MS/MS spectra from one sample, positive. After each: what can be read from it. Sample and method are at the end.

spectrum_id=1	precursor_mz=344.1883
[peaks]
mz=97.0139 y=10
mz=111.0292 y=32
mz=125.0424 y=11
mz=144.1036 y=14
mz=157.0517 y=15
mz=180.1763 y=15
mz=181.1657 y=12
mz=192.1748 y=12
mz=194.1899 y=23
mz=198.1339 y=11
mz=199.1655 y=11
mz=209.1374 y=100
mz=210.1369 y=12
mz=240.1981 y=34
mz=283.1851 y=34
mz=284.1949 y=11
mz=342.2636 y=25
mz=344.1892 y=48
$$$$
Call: Tentative composition C17H30NO4S+. A better scan would help confirm this. RT = 4.8 min.
Peaks: m/z 344.1892 C17H30NO4S+ precursor; m/z 240.1981 C14H26NO2+; m/z 209.1374 C13H21S+; m/z 198.1339 C11H20NS+; m/z 194.1899 C13H24N+; m/z 192.1748 C13H22N+; m/z 180.1763 C12H22N+; m/z 157.0517 C7H9O4+; m/z 144.1036 C7H14NO2+; m/z 125.0424 C7H9S+

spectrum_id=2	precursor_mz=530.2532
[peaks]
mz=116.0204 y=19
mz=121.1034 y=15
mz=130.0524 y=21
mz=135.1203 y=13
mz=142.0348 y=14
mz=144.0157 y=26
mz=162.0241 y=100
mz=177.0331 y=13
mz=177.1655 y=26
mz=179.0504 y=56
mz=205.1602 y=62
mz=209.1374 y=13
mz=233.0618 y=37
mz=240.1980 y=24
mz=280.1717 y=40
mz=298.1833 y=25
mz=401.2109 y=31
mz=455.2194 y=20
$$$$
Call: Tentative composition C24H40N3O8S+. Likely class: Carboxylic acids and derivatives. RT = 4.6 min.
Peaks: m/z 455.2194 C22H35N2O6S+ (loss of C2H5NO2); m/z 401.2109 C19H33N2O5S+; m/z 240.1980 C14H26NO2+; m/z 177.1655 C13H21+; m/z 162.0241 C5H8NO3S+; m/z 144.0157 CH6NO7+; m/z 142.0348 C2H8NO6+

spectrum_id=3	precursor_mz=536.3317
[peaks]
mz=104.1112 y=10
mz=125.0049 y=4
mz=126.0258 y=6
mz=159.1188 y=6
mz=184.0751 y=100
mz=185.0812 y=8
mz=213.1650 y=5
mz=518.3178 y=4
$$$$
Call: Probably PC 18:1, C26H50NO8P, as [M+H]+. RT = 5.0 min.
Peaks: m/z 213.1650 C16H21+; m/z 159.1188 C12H15+

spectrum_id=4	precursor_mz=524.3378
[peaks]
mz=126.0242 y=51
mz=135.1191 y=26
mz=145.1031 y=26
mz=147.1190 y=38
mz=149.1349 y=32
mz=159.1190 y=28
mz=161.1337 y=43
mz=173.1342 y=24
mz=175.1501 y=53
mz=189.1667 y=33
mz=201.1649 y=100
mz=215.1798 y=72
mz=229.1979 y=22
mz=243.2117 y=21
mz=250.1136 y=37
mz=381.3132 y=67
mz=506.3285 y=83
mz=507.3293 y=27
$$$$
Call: [M+H-H2O]+ of C29H51NO6S; a weak lead is 3alpha,7alpha-dihydroxy-5beta-cholestan-26-oyl taurine, CC(CCCC(C)C1CCC2C3C(O)CC4CC(O)CCC4(C)C3CCC12C)C(=O)NCCS(=O)(=O)O or something close to it. Likely class: Steroids and steroid derivatives. RT = 5.2 min.
Ranked candidates for C29H51NO6S [M+H-H2O]+: 3alpha,7alpha-dihydroxy-5beta-cholestan-26-oyl taurine, CC(CCCC(C)C1CCC2C3C(O)CC4CC(O)CCC4(C)C3CCC12C)C(=O)NCCS(=O)(=O)O 0.41; something else 0.59
Peaks: m/z 506.3285 C29H48NO4S+ (loss of H2O); m/z 381.3132 C27H41O+; m/z 250.1136 C10H20NO4S+; m/z 243.2117 C18H27+; m/z 215.1798 C16H23+; m/z 201.1649 C15H21+; m/z 189.1667 C11H25S+; m/z 161.1337 C12H17+; m/z 135.1191 C10H15+; m/z 126.0242 C2H8NO3S+

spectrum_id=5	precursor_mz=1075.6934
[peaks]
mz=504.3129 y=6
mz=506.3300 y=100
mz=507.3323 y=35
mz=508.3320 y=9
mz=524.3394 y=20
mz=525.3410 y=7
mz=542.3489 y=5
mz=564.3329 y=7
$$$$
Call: Tentatively the lipid LPC 18:1;O or its isomer PC O-18:1;O (C26H52NO8P, [2M+H]+). Another ion of the same compound would help confirm this. RT = 5.4 min

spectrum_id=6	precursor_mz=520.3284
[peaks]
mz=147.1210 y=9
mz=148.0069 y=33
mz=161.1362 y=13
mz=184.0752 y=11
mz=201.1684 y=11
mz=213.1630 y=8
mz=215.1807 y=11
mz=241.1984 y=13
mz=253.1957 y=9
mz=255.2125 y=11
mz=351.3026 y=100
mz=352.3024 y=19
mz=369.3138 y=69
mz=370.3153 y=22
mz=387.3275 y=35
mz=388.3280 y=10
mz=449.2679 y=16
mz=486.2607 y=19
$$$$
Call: Tentative composition C26H50NO7S+. RT = 5.1 min

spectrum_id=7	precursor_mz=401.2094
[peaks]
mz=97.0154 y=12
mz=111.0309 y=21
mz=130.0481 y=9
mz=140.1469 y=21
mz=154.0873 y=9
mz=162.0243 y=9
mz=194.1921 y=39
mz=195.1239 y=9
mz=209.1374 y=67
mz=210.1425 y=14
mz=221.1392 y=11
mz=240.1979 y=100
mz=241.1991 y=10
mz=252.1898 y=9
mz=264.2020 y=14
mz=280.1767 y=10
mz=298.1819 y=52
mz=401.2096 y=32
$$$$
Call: Tentative formulas, best first: C19H33N2O5S+, score 0.35. RT = 4.7 min

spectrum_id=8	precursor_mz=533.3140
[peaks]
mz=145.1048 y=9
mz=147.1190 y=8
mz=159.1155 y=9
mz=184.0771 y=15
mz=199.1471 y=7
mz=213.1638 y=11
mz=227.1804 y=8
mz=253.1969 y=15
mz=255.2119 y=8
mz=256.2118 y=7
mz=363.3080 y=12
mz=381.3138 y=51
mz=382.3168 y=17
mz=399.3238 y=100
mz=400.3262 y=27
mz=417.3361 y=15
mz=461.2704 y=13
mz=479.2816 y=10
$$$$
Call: Ion formula C27H49O8S+; adduct and structure open. Much of the strong signal is not assigned to this ion. RT = 4.8 min

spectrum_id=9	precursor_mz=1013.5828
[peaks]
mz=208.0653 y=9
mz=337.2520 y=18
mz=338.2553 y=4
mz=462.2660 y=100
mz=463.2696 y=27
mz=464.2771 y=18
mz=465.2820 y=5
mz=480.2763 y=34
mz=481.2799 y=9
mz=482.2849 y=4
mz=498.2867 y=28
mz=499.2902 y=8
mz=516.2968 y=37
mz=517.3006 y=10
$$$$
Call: Tentative composition C52H89N2O13S2+. Another ion of the same compound would help confirm this. RT = 4.1 min.
Peaks: m/z 464.2771 C29H38NO4+; m/z 208.0653 C7H14NO4S+

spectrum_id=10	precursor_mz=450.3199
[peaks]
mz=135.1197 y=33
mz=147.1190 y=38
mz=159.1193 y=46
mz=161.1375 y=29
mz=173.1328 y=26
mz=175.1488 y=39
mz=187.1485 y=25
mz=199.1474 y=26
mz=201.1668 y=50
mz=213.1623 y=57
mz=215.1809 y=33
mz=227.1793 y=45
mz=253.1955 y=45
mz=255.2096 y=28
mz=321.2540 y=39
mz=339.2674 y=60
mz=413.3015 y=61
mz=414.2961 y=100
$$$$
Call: Ion formula C26H44NO5+; adduct and structure open. Likely class: Steroids and steroid derivatives. RT = 5.0 min.
Peaks: m/z 339.2674 C24H35O+; m/z 255.2096 C19H27+; m/z 227.1793 C17H23+; m/z 215.1809 C16H23+; m/z 213.1623 C16H21+; m/z 199.1474 C15H19+; m/z 187.1485 C14H19+; m/z 175.1488 C13H19+; m/z 173.1328 C13H17+; m/z 147.1190 C11H15+

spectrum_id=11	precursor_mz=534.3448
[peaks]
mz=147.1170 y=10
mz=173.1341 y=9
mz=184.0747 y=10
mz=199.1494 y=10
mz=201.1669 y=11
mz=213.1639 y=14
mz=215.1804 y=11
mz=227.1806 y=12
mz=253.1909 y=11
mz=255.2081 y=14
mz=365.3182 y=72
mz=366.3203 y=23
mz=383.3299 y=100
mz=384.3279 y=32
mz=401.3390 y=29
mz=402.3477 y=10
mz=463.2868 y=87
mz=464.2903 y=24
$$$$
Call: Tentative composition C27H52NO7S+. RT = 5.3 min

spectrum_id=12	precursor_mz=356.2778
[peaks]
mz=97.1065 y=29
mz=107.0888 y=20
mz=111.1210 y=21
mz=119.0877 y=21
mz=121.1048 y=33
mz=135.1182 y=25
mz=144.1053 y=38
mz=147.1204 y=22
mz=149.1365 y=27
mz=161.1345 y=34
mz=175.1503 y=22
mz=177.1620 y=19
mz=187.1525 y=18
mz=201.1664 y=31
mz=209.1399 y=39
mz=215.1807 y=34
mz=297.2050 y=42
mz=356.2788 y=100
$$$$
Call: Tentative composition C20H38NO4+. RT = 5.1 min

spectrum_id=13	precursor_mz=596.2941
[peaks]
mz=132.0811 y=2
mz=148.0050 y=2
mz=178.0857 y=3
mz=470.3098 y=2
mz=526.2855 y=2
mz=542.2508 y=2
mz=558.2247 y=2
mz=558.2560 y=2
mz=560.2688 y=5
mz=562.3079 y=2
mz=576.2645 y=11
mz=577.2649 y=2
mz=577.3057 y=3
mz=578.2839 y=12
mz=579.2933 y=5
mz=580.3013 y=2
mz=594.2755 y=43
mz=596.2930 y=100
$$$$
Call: Losses from the precursor: H2O to 578.2839. Tentative formulas, best first: C30H43N3NaO8+, score 0.10. RT = 4.9 min

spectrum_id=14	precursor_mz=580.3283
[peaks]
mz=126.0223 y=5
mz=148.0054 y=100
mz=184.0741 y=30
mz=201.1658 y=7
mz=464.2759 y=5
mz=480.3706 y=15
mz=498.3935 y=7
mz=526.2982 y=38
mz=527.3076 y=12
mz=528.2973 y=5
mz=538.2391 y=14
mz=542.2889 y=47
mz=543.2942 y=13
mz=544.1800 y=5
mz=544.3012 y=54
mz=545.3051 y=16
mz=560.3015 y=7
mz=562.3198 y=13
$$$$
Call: Losses from the precursor: H2O to 562.3198, 3 H2O to 526.2982. RT = 5.0 min

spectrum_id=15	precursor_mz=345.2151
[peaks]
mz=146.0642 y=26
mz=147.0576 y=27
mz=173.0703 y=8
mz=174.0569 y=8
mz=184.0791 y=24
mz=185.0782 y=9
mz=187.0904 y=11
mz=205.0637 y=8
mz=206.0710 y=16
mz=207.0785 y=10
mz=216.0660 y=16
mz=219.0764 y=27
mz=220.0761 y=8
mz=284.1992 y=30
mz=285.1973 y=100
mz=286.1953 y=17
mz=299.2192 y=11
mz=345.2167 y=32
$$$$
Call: Likely formula C20H28N2O3 ([M+H]+, ion C20H29N2O3+). RT = 5.0 min.
Peaks: m/z 345.2167 C20H29N2O3+ precursor; m/z 285.1973 C18H25N2O+ (loss of C2H4O2); m/z 284.1992 C19H26NO+ (loss of CH3NO2); m/z 219.0764 C11H11N2O3+; m/z 216.0660 C12H10NO3+; m/z 207.0785 C10H11N2O3+; m/z 205.0637 C10H9N2O3+; m/z 174.0569 C10H8NO2+; m/z 173.0703 C10H9N2O+; m/z 147.0576 C8H7N2O+

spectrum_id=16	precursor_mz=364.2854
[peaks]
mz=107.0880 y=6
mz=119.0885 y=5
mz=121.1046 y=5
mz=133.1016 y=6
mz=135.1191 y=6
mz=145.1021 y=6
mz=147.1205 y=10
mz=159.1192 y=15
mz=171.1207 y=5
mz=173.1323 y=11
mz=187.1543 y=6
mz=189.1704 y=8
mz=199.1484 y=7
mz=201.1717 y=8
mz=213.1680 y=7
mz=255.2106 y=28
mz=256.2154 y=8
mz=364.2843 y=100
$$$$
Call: Tentative composition C22H38NO3+. RT = 4.5 min

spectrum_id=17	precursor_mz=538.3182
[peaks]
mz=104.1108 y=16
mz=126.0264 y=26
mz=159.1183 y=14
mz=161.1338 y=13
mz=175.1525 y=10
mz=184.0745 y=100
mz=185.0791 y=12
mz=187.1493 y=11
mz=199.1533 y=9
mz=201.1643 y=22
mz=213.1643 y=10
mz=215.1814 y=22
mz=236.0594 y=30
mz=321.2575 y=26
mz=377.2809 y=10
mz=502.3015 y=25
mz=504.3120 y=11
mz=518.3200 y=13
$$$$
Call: Losses from the precursor: 2 H2O to 502.3015. RT = 5.0 min

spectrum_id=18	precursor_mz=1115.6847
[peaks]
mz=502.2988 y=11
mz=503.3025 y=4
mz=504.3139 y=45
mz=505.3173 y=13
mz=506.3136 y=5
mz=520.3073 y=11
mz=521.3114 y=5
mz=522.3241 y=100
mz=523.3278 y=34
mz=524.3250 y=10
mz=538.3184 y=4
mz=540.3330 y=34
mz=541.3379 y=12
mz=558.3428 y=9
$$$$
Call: Ion formula C58H103N2O14S2+; adduct and structure open. Much of the strong signal is not assigned to this ion. RT = 4.9 min

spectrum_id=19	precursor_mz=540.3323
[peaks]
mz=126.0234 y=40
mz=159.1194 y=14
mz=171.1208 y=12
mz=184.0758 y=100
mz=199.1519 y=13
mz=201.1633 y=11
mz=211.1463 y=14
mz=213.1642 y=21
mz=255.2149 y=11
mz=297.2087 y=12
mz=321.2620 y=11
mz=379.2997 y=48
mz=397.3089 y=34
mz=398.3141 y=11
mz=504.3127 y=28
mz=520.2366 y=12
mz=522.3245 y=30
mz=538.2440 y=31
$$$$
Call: Losses from the precursor: H2O to 522.3245, 2 H2O to 504.3127. Tentative formulas, best first: C29H50NO6S+, score 0.62. If right, neutral C29H49NO6S, [M+H]+. Under C29H50NO6S+: assigned ions: 522.3245 C29H48NO5S+, 504.3127 C29H46NO4S+, 397.3089 C27H41O2+, 297.2087 C17H29O4+, 255.2149 C16H31S+, 213.1642 C16H21+, 211.1463 C16H19+, 201.1633 C15H21+, 199.1519 C12H23S+, 184.0758 C12H10NO+, 171.1208 C10H19S+, 159.1194 C9H19S+, 126.0234 C2H8NO3S+. RT = 5.1 min

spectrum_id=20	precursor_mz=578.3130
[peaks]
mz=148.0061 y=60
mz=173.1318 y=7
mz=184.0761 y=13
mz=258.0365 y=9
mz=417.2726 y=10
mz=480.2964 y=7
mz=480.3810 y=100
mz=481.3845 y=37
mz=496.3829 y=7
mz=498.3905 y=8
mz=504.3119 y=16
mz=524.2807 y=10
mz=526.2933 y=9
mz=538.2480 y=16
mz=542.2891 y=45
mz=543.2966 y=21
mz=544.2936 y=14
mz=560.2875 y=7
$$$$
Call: Tentative composition C29H49NNaO7S+. RT = 5.0 min.
Peaks: m/z 504.3119 C27H47NNaO4S+ (loss of C2H2O3)

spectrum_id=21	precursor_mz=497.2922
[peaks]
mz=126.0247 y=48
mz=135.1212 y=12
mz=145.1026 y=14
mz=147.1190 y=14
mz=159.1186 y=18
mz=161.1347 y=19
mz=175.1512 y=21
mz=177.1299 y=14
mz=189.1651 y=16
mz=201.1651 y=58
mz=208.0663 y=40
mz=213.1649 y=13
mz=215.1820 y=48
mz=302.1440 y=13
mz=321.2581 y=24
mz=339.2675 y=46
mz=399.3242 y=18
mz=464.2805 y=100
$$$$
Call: Likely formula C27H48O8S ([M+H-2H2O]+, ion C27H45O6S+). Likely class: Steroids and steroid derivatives. A better scan would help confirm this. RT = 4.8 min.
Ranked candidates for C27H48O8S [M+H-2H2O]+: CC(COS(=O)(=O)O)C(O)CCC(C)C1CCC2C3C(O)CC4CC(O)CCC4(C)C3CC(O)C12C 0.04; CC(CO)C(CCC(C)C1CCC2C3C(O)CC4CC(O)CCC4(C)C3CC(O)C12C)OS(=O)(=O)O (in silico) 0.04; 5b-Cyprinol sulfate, CC(CCCC(CO)COS(=O)(=O)O)C1CCC2C3C(O)CC4CC(O)CCC4(C)C3CC(O)C12C 0.03; something else 0.89
Peaks: m/z 399.3242 C27H43O2+ (loss of H2O4S); m/z 339.2675 C24H35O+; m/z 213.1649 C16H21+; m/z 201.1651 C15H21+; m/z 189.1651 C14H21+; m/z 175.1512 C10H23S+; m/z 159.1186 C12H15+; m/z 145.1026 C11H13+

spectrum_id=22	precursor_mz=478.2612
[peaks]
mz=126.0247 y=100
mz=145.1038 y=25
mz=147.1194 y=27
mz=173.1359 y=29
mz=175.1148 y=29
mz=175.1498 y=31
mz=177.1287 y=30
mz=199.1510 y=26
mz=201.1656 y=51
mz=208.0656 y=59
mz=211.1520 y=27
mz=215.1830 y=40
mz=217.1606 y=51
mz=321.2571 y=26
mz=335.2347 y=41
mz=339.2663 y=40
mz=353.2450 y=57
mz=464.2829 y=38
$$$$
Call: Ion formula C26H40NO5S+; adduct and structure open. Likely class: Steroids and steroid derivatives. RT = 4.6 min.
Peaks: m/z 353.2450 C24H33O2+; m/z 339.2663 C24H35O+; m/z 335.2347 C24H31O+; m/z 321.2571 C24H33+; m/z 215.1830 C13H27S+; m/z 211.1520 C13H23S+; m/z 208.0656 C7H14NO4S+; m/z 177.1287 C12H17O+; m/z 175.1498 C13H19+; m/z 175.1148 C9H19OS+; m/z 173.1359 C10H21S+; m/z 147.1194 C8H19S+; m/z 145.1038 C8H17S+

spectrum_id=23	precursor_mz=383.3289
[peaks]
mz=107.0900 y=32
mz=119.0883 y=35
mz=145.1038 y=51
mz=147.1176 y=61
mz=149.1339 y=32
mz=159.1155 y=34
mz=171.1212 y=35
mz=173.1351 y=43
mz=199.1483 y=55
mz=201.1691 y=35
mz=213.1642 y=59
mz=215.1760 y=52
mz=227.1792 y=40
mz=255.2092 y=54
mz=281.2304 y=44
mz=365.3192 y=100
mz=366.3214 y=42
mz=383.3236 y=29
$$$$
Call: Ion formula C27H43O+; adduct and structure open. A better scan would help confirm this. RT = 5.3 min

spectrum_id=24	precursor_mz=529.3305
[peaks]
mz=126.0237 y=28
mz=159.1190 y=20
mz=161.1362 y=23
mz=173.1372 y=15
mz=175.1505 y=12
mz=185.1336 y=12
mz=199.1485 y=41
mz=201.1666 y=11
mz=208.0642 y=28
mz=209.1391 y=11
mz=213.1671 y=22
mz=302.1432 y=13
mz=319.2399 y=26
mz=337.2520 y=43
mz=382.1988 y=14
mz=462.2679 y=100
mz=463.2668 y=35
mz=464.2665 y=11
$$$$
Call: Tentative formulas, best first: C27H49N2O6S+, score 0.26. RT = 5.1 min

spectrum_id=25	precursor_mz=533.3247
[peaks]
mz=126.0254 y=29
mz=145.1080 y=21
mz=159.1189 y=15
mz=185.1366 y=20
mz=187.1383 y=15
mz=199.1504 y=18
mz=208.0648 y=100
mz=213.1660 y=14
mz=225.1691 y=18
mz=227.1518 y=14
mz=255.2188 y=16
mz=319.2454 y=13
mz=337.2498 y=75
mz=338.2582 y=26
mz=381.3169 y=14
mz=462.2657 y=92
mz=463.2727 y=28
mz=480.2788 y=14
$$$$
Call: [M+NH4]+ of C26H45NO7S; probably Taurocholic acid, CC(CCC(=O)NCCS(=O)(=O)O)C1CCC2C3C(O)CC4CC(O)CCC4(C)C3CC(O)C12C or a near isomer. Likely class: Steroids and steroid derivatives. RT = 4.1 min.
Ranked candidates for C26H45NO7S [M+NH4]+: CC(CCC(=O)NCCS(=O)(=O)O)C1C(O)CC2C3C(O)CC4CC(O)CCC4(C)C3CCC21C 0.10; CC(CCC(=O)NCCS(=O)(=O)O)C1CCC2C3(O)CCC4CC(O)CCC4(C)C3CC(O)C12C 0.08; CC(CCC(=O)NCCS(=O)(=O)O)C1CCC2(O)C3C(O)CC4CC(O)CCC4(C)C3CCC12C 0.07; Taurocholic acid, CC(CCC(=O)NCCS(=O)(=O)O)C1CCC2C3C(O)CC4CC(O)CCC4(C)C3CC(O)C12C 0.06; something else 0.69
Peaks: m/z 480.2788 C26H42NO5S+ (loss of 2 H2O + NH3); m/z 463.2727 C23H43O7S+ (loss of C3H6N2); m/z 462.2657 C26H40NO4S+ (loss of H9NO3); m/z 381.3169 C24H45OS+; m/z 225.1691 C14H25S+; m/z 208.0648 C7H14NO4S+; m/z 185.1366 C11H21S+

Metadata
Source given for the study: animalia
Instrument: maXis
Preparation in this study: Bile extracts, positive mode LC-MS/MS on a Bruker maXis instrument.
Method: positive mode LC-MS/MS, maXis
Material: bile
Data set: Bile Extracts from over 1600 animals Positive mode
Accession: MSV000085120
